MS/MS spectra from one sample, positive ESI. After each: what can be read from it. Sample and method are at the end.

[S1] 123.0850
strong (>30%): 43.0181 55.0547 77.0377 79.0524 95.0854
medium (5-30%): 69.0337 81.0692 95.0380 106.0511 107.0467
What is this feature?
Formula: undetermined. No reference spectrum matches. Retention 70 s.

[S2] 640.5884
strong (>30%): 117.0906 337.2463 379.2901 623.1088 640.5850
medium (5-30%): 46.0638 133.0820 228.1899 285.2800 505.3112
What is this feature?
Tentative composition C39H78NO5+. Some main peaks are unassigned, so the spectrum may be mixed. Retention 94 s.

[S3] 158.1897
strong (>30%): 41.0392 [C3H5+] 46.0292 46.0651 [C2H8N+] 57.0697 [C4H9+] 102.0913
medium (5-30%): 43.0179 43.0541 [C3H7+] 58.0647 [C3H8N+] 141.0259
Best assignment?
Likely formula C10H23N ([M+H]+, ion C10H24N+). Class: Organonitrogen compounds. Retention 117 s.
Candidates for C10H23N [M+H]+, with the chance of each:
- N,N-dimethyloctan-1-amine, CCCCCCCCN(C)C 0.16
- Decylamine, CCCCCCCCCCN 0.05
- none of these 0.79

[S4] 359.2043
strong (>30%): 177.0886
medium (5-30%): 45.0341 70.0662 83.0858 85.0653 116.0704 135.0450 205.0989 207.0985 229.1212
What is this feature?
Small ions: 116.0704 C5H10NO2+, 85.0653 C5H9O+, 83.0858 C6H11+, 70.0662 C4H8N+, 45.0341 C2H5O+. Formula: undetermined. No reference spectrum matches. Retention 83 s.

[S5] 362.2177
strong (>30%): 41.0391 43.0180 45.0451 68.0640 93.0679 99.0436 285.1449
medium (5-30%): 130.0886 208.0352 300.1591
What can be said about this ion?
Small ions: 43.0180 C2H3O+, 41.0391 C3H5+. Formula: undetermined. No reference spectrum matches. Retention 93 s.

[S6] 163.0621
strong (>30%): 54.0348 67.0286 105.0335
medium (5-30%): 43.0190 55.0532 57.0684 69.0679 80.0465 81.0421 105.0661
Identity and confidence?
Small ions: 67.0286 C3H3N2+, 55.0532 C4H7+, 54.0348 C3H4N+. Formula candidates: C7H7N4O+ 0.23. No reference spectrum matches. Retention 97 s.

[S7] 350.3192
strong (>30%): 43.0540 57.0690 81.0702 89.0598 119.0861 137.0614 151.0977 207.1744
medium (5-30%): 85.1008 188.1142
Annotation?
Small ions: 119.0861 C9H11+, 89.0598 C4H9O2+, 85.1008 C6H13+, 81.0702 C6H9+, 57.0690 C4H9+, 43.0540 C3H7+. Formula: undetermined. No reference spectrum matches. Retention 97 s.

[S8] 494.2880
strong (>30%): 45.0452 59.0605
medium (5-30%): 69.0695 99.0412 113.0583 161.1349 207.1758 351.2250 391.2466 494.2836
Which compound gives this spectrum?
Small ions: 69.0695 C5H9+, 59.0605 C2H7N2+. Formula: undetermined. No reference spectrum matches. Retention 91 s.

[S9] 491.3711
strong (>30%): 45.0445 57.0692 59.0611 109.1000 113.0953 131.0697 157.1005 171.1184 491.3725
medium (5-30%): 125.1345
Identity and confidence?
Tentative composition C30H51O5+. This ion alone may not settle the call. Retention 78 s.

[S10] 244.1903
strong (>30%): 81.0691 [C6H9+] 82.0707 83.0857 [C6H11+] 97.1022 [C7H13+] 107.0845 [C8H11+] 121.1002 [C9H13+] 123.0789 180.1705 226.2167 227.0831
Best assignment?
Tentative composition C13H26NO3+. Retention 16 s.
Candidates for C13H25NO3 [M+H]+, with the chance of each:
- 13-amino-13-oxotridecanoic acid, NC(=O)CCCCCCCCCCCC(=O)O (in silico) 0.11
- 10-oxo-10-(propylamino)decanoic acid, CCCNC(=O)CCCCCCCCC(=O)O 0.07
- 9-(butylamino)-9-oxononanoic acid, CCCCNC(=O)CCCCCCCC(=O)O 0.03
- none of these 0.79

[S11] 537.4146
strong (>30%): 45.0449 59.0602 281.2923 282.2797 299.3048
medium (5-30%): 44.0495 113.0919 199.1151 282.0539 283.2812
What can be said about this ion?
Small ions: 59.0602 C2H7N2+, 44.0495 C2H6N+. Formula: undetermined. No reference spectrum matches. Retention 77 s.

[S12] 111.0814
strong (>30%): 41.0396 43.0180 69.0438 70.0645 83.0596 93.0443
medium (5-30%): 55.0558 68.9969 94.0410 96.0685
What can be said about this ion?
Losses from the precursor: C5H8 to 43.0180. Small ions: 43.0180 C2H3O+, 41.0396 C3H5+. Formula: undetermined. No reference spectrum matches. Retention 87 s.

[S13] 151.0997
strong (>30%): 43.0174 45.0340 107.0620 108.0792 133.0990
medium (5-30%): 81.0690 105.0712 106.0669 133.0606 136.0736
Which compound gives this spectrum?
Formula: undetermined. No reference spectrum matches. Retention 85 s.

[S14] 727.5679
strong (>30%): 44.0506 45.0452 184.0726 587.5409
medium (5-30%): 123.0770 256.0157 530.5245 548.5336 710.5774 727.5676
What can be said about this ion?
Small ions: 44.0506 C2H6N+. Formula: undetermined. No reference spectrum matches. Retention 102 s.

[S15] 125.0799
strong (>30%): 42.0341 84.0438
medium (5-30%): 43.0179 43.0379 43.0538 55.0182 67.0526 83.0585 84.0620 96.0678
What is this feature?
Small ions: 42.0341 C2H4N+. Formula: undetermined. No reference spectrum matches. Retention 114 s.

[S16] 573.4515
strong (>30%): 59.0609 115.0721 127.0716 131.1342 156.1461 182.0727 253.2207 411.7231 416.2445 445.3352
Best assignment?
Small ions: 59.0609 C2H7N2+. Formula: undetermined. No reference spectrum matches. Retention 73 s.

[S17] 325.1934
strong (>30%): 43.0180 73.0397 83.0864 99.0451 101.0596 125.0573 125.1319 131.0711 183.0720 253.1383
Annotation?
Small ions: 125.1319 C9H17+, 99.0451 C5H7O2+, 83.0864 C6H11+, 73.0397 C2H5N2O+, 43.0180 C2H3O+. Formula: undetermined. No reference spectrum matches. Retention 108 s.

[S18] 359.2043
strong (>30%): 177.0883 [C7H9N6+] 207.0976 [C7H15N2O5+]
medium (5-30%): 43.0180 [C2H3O+] 59.0613 [C2H7N2+] 97.0658 [C6H9O+] 107.0895 109.0984 141.1004 179.1073 331.1255
Annotation?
Tentative composition C14H27N6O5+. A better scan would help confirm this. Retention 154 s.
Candidates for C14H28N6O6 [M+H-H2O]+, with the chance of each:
- COCN(CO)c1nc(N(COC)COC)nc(N(COC)COC)n1 0.27
- none of these 0.73

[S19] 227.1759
strong (>30%): 41.0390 [C3H5+] 55.0547 [C4H7+] 67.0550 [C5H7+] 69.0704 [C5H9+] 95.0854 [C7H11+] 96.0811 [C6H10N+] 121.1014 [C9H13+] 210.1853 227.1766 [precursor]
medium (5-30%): 83.0854 [C6H11+]
Identity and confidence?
Tentative composition C12H23N2O2+. Retention 104 s.

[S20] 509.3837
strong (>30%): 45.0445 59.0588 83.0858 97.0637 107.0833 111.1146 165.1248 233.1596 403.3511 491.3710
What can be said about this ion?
Ion formula C30H53O6+; adduct and structure open. Retention 78 s.

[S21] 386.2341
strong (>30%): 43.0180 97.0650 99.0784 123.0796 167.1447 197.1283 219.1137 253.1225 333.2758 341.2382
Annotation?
Small ions: 43.0180 C2H3O+. Formula: undetermined. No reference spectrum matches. Retention 82 s.

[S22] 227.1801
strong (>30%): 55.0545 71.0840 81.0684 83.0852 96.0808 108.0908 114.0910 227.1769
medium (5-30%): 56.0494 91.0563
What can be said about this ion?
Possibly a dimer of the ion at 114.0910. Small ions: 83.0852 C6H11+, 55.0545 C4H7+. Formula: undetermined. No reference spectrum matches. Retention 101 s.

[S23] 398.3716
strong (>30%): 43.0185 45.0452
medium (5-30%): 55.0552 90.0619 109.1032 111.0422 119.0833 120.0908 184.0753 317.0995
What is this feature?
Small ions: 55.0552 C4H7+, 43.0185 C2H3O+. Formula: undetermined. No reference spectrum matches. Retention 107 s.

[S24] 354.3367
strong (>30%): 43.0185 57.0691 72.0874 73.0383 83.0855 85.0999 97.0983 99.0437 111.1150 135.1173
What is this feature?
Ion formula C22H44NO2+; adduct and structure open. Retention 120 s.

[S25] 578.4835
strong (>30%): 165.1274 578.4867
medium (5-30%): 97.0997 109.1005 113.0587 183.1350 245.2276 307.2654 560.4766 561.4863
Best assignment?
Small ions: 109.1005 C8H13+. Formula: undetermined. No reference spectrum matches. Retention 75 s.

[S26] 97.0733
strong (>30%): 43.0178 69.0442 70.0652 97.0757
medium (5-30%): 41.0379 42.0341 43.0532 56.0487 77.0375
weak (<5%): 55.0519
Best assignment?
Small ions: 56.0487 C3H6N+, 43.0532 C3H7+. Formula: undetermined. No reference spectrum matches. Retention 148 s.

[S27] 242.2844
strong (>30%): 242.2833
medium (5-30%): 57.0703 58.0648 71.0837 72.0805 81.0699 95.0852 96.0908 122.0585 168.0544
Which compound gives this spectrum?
Ion formula C16H36N+; adduct and structure open. Retention 98 s.

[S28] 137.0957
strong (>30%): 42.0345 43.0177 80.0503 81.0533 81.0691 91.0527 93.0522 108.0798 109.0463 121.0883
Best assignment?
Tentative composition C9H13O+. Some main peaks are unassigned, so the spectrum may be mixed. Retention 119 s.

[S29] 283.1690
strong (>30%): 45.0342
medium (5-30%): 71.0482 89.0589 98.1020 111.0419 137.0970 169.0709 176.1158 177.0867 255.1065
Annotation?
Formula candidates: C19H23O2+ 0.77. The first would be C19H22O2 as [M+H]+. Assuming C19H23O2+: fragments: 137.0970 C9H13O+, 71.0482 C4H7O+, 45.0342 C2H5O+. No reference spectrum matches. Retention 86 s.

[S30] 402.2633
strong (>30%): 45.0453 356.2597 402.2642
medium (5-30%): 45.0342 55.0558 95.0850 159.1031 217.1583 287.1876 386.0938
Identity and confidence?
Tentative composition C24H36NO4+. Retention 79 s.

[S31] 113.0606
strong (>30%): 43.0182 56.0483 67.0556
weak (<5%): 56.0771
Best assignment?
Losses from the precursor: CH2O2 to 67.0556. Small ions: 43.0182 C2H3O+. Formula: undetermined. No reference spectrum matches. Retention 118 s.

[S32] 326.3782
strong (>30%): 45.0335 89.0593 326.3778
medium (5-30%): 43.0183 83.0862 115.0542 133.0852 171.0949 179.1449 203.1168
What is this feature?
Small ions: 115.0542 C9H7+, 89.0593 C4H9O2+, 83.0862 C6H11+, 45.0335 C2H5O+, 43.0183 C2H3O+. Formula: undetermined. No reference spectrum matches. Retention 90 s.

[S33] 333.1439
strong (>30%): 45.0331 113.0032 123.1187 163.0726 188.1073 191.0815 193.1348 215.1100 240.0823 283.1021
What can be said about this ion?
Small ions: 45.0331 C2H5O+. Formula: undetermined. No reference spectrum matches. Retention 99 s.

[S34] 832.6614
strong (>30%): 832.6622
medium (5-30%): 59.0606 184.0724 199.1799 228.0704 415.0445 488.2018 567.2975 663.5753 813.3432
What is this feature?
Small ions: 59.0606 C2H7N2+. Formula: undetermined. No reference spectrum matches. Retention 100 s.

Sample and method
Sample origin: Homo sapiens
MS platform: 6545 Q-TOF LC/MS
Dose: 2 uL injection
Data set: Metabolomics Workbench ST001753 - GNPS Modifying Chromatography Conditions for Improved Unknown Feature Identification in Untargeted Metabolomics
